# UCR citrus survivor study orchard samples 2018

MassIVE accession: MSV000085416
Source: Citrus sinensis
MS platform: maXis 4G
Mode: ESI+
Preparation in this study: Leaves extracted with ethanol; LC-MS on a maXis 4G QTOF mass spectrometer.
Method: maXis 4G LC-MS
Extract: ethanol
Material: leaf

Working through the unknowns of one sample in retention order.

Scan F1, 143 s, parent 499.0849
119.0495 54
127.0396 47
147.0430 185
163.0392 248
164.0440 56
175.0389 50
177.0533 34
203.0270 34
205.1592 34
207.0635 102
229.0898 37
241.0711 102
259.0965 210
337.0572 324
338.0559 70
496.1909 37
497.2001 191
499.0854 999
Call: Ion formula probably C22H20NaO12+.

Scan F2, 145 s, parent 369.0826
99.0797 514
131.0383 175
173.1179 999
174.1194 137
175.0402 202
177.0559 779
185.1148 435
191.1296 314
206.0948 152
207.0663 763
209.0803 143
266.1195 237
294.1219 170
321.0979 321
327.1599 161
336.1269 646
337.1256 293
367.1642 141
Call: Ion formula probably C16H17O10+. This scan alone may not settle the call.

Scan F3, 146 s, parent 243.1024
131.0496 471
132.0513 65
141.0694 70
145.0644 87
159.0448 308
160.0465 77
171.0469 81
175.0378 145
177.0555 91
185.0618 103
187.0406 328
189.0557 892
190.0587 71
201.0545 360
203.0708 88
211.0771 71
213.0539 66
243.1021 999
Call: Ion formula probably C15H15O3+. This scan alone may not settle the call.

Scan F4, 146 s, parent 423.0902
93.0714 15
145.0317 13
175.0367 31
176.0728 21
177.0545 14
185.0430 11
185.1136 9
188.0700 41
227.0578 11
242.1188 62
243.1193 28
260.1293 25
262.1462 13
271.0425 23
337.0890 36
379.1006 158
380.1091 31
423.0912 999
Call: C17H20NaO11+; most likely C17H20O11 as [M+Na]+. No structure assigned. This scan alone may not settle the call.
Ranked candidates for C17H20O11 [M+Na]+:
19% COC(=O)c1ccccc1OC1OC(COC(=O)CC(=O)O)C(O)C(O)C1O (in silico)
81% other
Peak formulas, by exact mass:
423.0912 C17H20NaO11+ precursor
379.1006 C16H20NaO9+ loss of CO2
337.0890 C14H18NaO8+ loss of C3H2O3
271.0425 C9H12NaO8+
185.0430 C6H10NaO5+
177.0545 C10H9O3+
175.0367 C8H8NaO3+

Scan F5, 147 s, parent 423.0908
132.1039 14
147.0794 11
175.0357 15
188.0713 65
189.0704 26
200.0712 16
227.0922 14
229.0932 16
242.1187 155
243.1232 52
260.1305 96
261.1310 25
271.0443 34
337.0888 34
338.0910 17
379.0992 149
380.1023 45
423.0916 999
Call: C17H20NaO11+; most likely C17H20O11 as [M+Na]+. No structure assigned.

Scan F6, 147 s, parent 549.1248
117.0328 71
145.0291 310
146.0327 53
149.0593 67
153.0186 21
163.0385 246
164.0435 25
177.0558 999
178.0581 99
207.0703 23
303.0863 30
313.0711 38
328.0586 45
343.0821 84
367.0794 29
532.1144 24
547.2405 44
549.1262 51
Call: C25H25O14+; most likely C25H24O14 as [M+H]+. No structure assigned.

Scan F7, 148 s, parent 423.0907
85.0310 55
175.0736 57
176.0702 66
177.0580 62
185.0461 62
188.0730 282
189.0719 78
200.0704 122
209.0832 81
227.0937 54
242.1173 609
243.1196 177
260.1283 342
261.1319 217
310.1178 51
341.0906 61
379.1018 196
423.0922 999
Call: The ion is C17H20NaO11+. This scan alone may not settle the call.

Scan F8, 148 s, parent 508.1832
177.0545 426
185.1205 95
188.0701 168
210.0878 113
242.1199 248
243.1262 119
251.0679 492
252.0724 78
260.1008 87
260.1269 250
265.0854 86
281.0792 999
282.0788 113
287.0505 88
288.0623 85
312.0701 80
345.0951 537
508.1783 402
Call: Ion formula probably C24H30NO11+. This scan alone may not settle the call.

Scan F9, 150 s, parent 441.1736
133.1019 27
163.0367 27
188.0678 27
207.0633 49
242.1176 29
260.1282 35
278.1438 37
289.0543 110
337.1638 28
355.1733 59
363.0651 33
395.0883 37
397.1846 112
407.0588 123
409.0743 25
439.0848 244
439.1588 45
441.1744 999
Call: C19H30NaO10+; most likely C19H30O10 as [M+Na]+. No structure assigned.

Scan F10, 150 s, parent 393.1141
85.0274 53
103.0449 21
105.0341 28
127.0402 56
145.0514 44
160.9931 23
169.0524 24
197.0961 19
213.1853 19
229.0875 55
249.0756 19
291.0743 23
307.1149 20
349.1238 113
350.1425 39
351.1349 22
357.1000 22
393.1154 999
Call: Ion formula probably C17H22NaO9+. This scan alone may not settle the call.

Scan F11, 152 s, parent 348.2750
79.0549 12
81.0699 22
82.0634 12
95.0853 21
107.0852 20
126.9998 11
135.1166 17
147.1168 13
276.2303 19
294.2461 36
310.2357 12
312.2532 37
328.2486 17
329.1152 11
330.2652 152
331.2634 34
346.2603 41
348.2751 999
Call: C18H38NO5+; most likely C18H37NO5 as [M+H]+. No structure assigned.

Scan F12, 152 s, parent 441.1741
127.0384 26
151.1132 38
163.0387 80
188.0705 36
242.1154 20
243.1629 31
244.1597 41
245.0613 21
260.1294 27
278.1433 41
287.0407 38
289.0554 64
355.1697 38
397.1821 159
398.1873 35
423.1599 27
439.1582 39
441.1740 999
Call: Ion formula probably C19H30NaO10+.

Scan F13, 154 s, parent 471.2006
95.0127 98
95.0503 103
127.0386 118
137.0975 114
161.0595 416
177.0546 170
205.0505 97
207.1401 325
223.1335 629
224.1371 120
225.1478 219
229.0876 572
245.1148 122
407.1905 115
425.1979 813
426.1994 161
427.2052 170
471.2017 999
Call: Ion formula probably C26H31O8+.

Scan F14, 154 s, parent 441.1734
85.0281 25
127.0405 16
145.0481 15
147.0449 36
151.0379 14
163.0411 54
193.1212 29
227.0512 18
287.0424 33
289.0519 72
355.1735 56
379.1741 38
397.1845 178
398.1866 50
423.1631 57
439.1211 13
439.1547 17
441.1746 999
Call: C19H30NaO10+; most likely C19H30O10 as [M+Na]+. No structure assigned. This scan alone may not settle the call.
Ranked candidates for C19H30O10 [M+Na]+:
15% CC(C)C1=CC(OC2OC(COC(=O)CC(=O)O)C(O)C(O)C2O)C(C)(O)CC1
4% C=CC(C)(O)CCC=C(C)COC1OC(COC(=O)CC(=O)O)C(O)C(O)C1O (in silico)
81% other
Peak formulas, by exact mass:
441.1746 C19H30NaO10+ precursor
423.1631 C19H28NaO9+ loss of H2O
397.1845 C18H30NaO8+ loss of CO2
379.1741 C18H28NaO7+ loss of CH2O3
355.1735 C16H28NaO7+ loss of C3H2O3
147.0449 C9H7O2+
145.0481 C4H10NaO4+
85.0281 C4H5O2+

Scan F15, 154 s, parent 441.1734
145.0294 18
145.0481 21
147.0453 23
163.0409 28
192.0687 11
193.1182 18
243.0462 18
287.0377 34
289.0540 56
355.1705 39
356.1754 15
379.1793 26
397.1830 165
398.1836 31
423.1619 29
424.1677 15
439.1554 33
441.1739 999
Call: C19H30NaO10+; most likely C19H30O10 as [M+Na]+. No structure assigned. This scan alone may not settle the call.
Ranked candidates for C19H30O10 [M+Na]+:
15% CC(C)C1=CC(OC2OC(COC(=O)CC(=O)O)C(O)C(O)C2O)C(C)(O)CC1
4% C=CC(C)(O)CCC=C(C)COC1OC(COC(=O)CC(=O)O)C(O)C(O)C1O (in silico)
81% other
Peak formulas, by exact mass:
441.1739 C19H30NaO10+ precursor
423.1619 C19H28NaO9+ loss of H2O
397.1830 C18H30NaO8+ loss of CO2
289.0540 C9H14NaO9+
287.0377 C9H12NaO9+
145.0481 C4H10NaO4+
145.0294 C9H5O2+
